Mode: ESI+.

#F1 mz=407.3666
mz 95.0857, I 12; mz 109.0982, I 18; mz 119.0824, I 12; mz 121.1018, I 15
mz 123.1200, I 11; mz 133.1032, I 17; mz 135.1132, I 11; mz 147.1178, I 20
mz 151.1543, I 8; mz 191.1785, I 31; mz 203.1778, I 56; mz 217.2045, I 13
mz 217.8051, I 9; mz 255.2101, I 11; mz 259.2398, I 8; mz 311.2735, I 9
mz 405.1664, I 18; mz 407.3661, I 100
Best ion formula, uncertain: C30H47+. Eluted at 8.9 min.

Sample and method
Species: Homo sapiens
Acquired on: maXis
Preparation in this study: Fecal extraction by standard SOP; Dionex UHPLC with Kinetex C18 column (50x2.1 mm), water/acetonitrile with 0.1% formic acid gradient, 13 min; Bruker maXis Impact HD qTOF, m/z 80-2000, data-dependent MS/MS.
Material: feces
Study: Danone fermentation study
MassIVE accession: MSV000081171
